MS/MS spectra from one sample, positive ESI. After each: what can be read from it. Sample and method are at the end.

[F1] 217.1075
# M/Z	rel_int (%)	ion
55.054	5.4	C4H7+
70.065	3.9
72.080	0.9
83.049	8.9	C5H7O+
83.085	1.3
85.065	2.6
87.044	1.7
89.023	2.2
89.060	14.7	C4H9O2+
91.054	1.5
101.060	11.3	C5H9O2+
107.049	0.9
111.044	48.5	C6H7O2+
111.080	1.1
113.060	1.0
120.081	2.0
123.055	1.1
127.076	3.2
129.055	14.5	C6H9O3+ loss of C4H8O2
132.080	0.9
137.059	0.9
139.050	1.2
147.065	1.1
155.070	71.1	C8H11O3+ loss of C2H6O2
173.081	84.7	C8H13O4+ loss of C2H4O
189.065	0.9
189.101	2.1
193.890	1.0
199.096	8.4	C10H15O4+ loss of H2O
217.108	100.0	precursor
Annotation: Tentatively Lactone G (AA-DEG), O=C1CCCCC(=O)OCCOCCO1 or a related isomer (C10H16O5, [M+H]+). Confidence 0.62. RT 1.3 min.
Possible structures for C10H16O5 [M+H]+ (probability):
Lactone G (AA-DEG), O=C1CCCCC(=O)OCCOCCO1, p=0.31
something else, p=0.69

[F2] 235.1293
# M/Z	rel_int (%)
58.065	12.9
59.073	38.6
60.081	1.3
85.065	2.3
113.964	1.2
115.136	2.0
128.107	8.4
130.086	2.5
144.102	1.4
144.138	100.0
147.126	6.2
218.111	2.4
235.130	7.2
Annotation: Formula candidates: C9H19N2O5+ (92% of fragment height). Assuming C9H19N2O5+: peaks explained: 144.138 C8H18NO+, 128.107 C7H14NO+, 58.065 C3H8N+. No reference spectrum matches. RT 1.4 min.

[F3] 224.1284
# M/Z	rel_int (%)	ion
56.050	18.9	C3H6N+
58.065	9.3	C3H8N+
60.081	5.5	C3H10N+
72.937	1.1
79.054	5.7	C6H7+
90.948	0.7
91.054	2.9	C7H7+
93.070	20.1	C7H9+
98.060	8.1	C5H8NO+
113.964	3.3
119.049	3.8	C8H7O+
121.065	15.6	C8H9O+
131.974	1.0
136.043	19.1
141.959	4.6
153.959	0.7
155.975	2.2
156.982	0.8
159.969	5.8
165.055	32.8	C9H9O3+ loss of C3H9N
177.956	1.3
178.053	3.9
182.048	45.3
182.902	0.5
200.972	3.1
206.048	1.8
224.128	100.0	precursor
Annotation: Composition C12H18NO3+; not identified further. A better scan would help confirm this. Confidence 0.96. RT 1.2 min.

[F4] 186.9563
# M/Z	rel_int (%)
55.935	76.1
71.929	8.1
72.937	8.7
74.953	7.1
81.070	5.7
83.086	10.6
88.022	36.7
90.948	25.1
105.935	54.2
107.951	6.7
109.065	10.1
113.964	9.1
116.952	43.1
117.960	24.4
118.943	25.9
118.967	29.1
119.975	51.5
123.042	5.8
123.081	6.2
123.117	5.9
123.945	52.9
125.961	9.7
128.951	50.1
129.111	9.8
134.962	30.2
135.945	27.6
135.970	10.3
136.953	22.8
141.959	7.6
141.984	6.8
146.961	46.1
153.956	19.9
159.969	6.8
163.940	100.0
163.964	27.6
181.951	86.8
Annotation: Reads as inorganic or metal-containing ion. Confidence 0.80. RT 1.5 min.

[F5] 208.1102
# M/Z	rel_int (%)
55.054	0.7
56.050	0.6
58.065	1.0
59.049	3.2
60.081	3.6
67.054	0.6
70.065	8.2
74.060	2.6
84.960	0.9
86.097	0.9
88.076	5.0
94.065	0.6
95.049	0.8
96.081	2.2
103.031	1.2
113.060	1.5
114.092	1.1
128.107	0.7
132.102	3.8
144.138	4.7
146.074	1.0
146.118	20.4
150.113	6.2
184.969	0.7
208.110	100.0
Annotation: Formula candidates: C8H19NO3P+ (95% of fragment height). Assuming C8H19NO3P+: fragment formulas: 96.081 C6H10N+, 86.097 C5H12N+, 70.065 C4H8N+, 60.081 C3H10N+, 58.065 C3H8N+. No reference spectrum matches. RT 1.6 min.

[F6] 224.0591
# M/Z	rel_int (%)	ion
56.050	38.9	C3H6N+
58.065	21.6	C3H8N+
60.081	12.7	C3H10N+
72.937	3.3
79.054	13.5	C6H7+
90.948	2.1
91.054	6.4	C7H7+
93.070	43.0	C7H9+
98.060	18.0	C5H8NO+
113.964	8.8	C3NO2S+
119.049	8.0
121.065	35.1
131.974	2.8
136.043	42.3	C4H10NO2S+ loss of C3H4O3
141.959	12.5
153.959	1.6
155.975	4.9
156.983	1.5
159.969	16.1
165.055	77.7
177.956	3.6
178.053	8.6	C6H12NO3S+ loss of CH2O2
182.048	100.0	C5H12NO4S+ loss of C2H2O
182.901	1.4
200.972	6.8
206.048	4.3	C7H12NO4S+ loss of H2O
224.060	5.6	precursor
Annotation: Tentatively N-acetyl-methionine sulfone, CC(=O)NC(CCS(C)(=O)=O)C(=O)O (C7H13NO5S, [M+H]+). Confidence 0.61. RT 1.2 min.
Possible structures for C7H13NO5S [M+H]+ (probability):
N-acetyl-methionine sulfone, CC(=O)NC(CCS(C)(=O)=O)C(=O)O, p=0.61
something else, p=0.39

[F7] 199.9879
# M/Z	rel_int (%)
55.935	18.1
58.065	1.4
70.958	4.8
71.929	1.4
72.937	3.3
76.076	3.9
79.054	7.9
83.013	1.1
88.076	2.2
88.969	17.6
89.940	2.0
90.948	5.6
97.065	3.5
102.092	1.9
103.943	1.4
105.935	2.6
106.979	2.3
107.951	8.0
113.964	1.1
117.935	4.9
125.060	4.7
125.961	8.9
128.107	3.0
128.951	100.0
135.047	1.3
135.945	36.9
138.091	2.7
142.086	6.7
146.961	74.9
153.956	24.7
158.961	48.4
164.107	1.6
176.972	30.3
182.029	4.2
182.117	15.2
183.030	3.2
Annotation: Reads as inorganic or metal-containing ion. Confidence 0.80. RT 1.7 min.

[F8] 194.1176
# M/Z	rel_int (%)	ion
58.065	11.9	C3H8N+
59.073	0.6
107.049	1.7	C7H7O+ loss of C4H9NO
135.044	34.8	C8H7O2+ loss of C3H9N
194.117	100.0	precursor
Annotation: Tentatively (4-carboxyphenyl)methyl-trimethylazanium, C[N+](C)(C)Cc1ccc(C(=O)O)cc1 or a related isomer (C11H16NO2, [M]+). Confidence 0.52. RT 1.1 min.
Possible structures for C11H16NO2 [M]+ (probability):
(4-carboxyphenyl)methyl-trimethylazanium, C[N+](C)(C)Cc1ccc(C(=O)O)cc1, p=0.35
(3-carboxyphenyl)methyl-trimethylazanium, C[N+](C)(C)Cc1cccc(C(=O)O)c1, p=0.06
something else, p=0.59

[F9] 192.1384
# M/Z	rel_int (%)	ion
58.065	13.5	C3H8N+
59.049	1.7
71.049	0.7
85.029	1.1
98.097	5.5	C6H12N+ loss of C6H6O
99.044	1.7
105.070	9.4	C8H9+ loss of C4H9NO
114.092	0.7
116.107	2.6	C6H14NO+ loss of C6H4
133.065	48.3	C9H9O+ loss of C3H9N
134.117	0.6
143.070	0.5
156.138	5.5
168.940	1.0
174.149	23.7
192.138	100.0	precursor
Annotation: Composition C12H18NO+; not identified further. A better scan would help confirm this. Confidence 0.98. RT 1.3 min.
Possible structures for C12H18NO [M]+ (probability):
(4-acetylphenyl)methyl-trimethylazanium, CC(=O)c1ccc(C[N+](C)(C)C)cc1, p=0.42
trimethyl-(2-oxo-3-phenylpropyl)azanium, C[N+](C)(C)CC(=O)Cc1ccccc1, p=0.05
trimethyl-(2-oxo-1-phenylpropyl)azanium, CC(=O)C(c1ccccc1)[N+](C)(C)C, p=0.05
something else, p=0.48

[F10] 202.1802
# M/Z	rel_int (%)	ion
57.070	0.8
62.060	11.4	C2H8NO+
84.081	0.5
85.065	2.0	C5H9O+
102.092	30.6	C5H12NO+
123.117	1.7	C9H15+ loss of C2H9NO2
128.107	0.5
146.118	1.2
202.180	100.0	precursor
Annotation: [M+H]+ of C11H23NO2, probably 4-Hydroxy-1-(2-hydroxyethyl)-2,2,6,6-tetramethylpiperidine, CC1(C)CC(O)CC(C)(C)N1CCO. Likely class: Piperidines. Confidence 0.78. RT 1.4 min.
Possible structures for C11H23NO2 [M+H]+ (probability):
4-Hydroxy-1-(2-hydroxyethyl)-2,2,6,6-tetramethylpiperidine, CC1(C)CC(O)CC(C)(C)N1CCO, p=0.78
1-(2-hydroxyethyl)-2,2,5,6-tetramethylpiperidin-4-ol, CC1C(O)CC(C)(C)N(CCO)C1C, p=0.04
1-(2-hydroxyethyl)-2,2,5,5-tetramethylpiperidin-4-ol, CC1(C)CN(CCO)C(C)(C)CC1O, p=0.04
something else, p=0.14

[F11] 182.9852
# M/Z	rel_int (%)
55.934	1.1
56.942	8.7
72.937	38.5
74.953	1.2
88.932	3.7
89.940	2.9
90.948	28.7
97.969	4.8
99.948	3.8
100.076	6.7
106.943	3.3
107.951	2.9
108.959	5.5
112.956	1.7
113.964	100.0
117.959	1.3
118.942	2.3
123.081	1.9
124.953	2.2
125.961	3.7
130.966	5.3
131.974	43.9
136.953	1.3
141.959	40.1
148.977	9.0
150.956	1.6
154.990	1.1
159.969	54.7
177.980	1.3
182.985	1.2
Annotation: Reads as inorganic or metal-containing ion. Confidence 0.80. RT 1.1 min.

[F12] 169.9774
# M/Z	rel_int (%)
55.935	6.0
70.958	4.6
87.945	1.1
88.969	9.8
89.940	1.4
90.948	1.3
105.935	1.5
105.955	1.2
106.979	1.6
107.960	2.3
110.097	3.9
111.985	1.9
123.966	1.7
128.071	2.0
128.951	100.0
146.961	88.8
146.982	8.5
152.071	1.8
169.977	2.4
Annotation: Reads as inorganic or metal-containing ion. Confidence 0.80. RT 1.2 min.

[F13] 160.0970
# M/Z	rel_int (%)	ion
56.050	3.2
58.065	5.2	C3H8N+
68.049	4.1	C4H6N+ loss of C3H8O3
69.033	5.0	C4H5O+ loss of C3H9NO2
69.070	1.2
70.065	12.5	C4H8N+ loss of C3H6O3
72.937	1.1
74.060	37.6	C3H8NO+ loss of C4H6O2
76.076	1.5
81.070	0.9
84.045	4.4	C4H6NO+ loss of C3H8O2
84.081	2.9
85.029	2.5
86.060	8.9	C4H8NO+ loss of C3H6O2
87.044	50.2	C4H7O2+ loss of C3H7NO
94.065	1.2
96.045	5.9	C5H6NO+ loss of C2H8O2
96.081	11.3	C6H10N+ loss of CH2O2 + H2O
98.060	42.8	C5H8NO+ loss of C2H6O2
100.076	6.4	C5H10NO+ loss of C2H4O2
112.076	8.9	C6H10NO+ loss of CH4O2
113.964	2.7
114.055	2.4
114.092	6.3	C6H12NO+ loss of CH2O2
116.071	12.2	C5H10NO2+ loss of C2H4O
124.076	4.8	C7H10NO+ loss of 2 H2O
142.086	87.4	C7H12NO2+ loss of H2O
160.097	100.0	precursor
Annotation: Likely CC(NCCCC(=O)O)C(O)O or a close isomer (C7H15NO4, [M+H-H2O]+). Confidence 0.78. RT 1.0 min.
Possible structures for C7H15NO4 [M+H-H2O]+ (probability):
CC(NCCCC(=O)O)C(O)O, p=0.32
something else, p=0.68

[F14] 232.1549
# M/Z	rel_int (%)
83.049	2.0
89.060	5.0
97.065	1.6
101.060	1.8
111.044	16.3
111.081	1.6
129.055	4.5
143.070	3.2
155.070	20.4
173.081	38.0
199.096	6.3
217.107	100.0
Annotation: Composition C11H22NO4+; not identified further. Much of the strong signal is not assigned to this ion. RT 1.6 min.

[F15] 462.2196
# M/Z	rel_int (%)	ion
82.065	7.3	C5H8N+
84.045	4.1	C4H6NO+
84.081	3.2
102.055	2.6
116.071	32.9	C5H10NO2+
126.055	2.3
128.071	46.1	C6H10NO2+
129.066	5.4	C5H9N2O2+
136.062	2.4
144.066	28.6	C6H10NO3+
145.097	2.5
161.092	3.0
165.102	4.3	C9H13N2O+
167.118	2.4
173.092	47.2	C7H13N2O3+
174.076	2.7
191.102	29.9	C7H15N2O4+
193.097	29.0	C10H13N2O2+
195.113	2.6
211.108	29.3	C10H15N2O3+
221.092	1.4
239.103	31.3	C11H15N2O4+
256.130	1.4
257.113	100.0	C11H17N2O5+
272.125	3.7
284.124	7.9	C12H18N3O5+
285.109	1.6
301.152	3.1
302.135	28.2	C12H20N3O6+
319.162	11.9	C12H23N4O6+
373.173	1.6
382.162	1.6
417.197	3.9
427.182	3.5
445.193	29.4	C18H29N4O9+ loss of NH3
462.219	24.1	precursor
Annotation: Ion formula probably C18H32N5O9+. Confidence 0.56. RT 1.0 min.
Possible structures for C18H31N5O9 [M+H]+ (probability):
CC(O)C(=O)NC(C)C(=O)NC(CCC(=O)NC(CCCC(N)C(=O)O)C(=O)O)C(N)=O (in silico), p=0.11
something else, p=0.89

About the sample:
Species named by the depositors: Cyanobacteria
MS platform: Q Exactive
Preparation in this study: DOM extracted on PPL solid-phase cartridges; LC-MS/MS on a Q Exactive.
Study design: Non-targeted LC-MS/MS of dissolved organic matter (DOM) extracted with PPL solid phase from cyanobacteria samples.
Material: dissolved organic matter PPL extract
Extract: PPL solid phase extraction
Project: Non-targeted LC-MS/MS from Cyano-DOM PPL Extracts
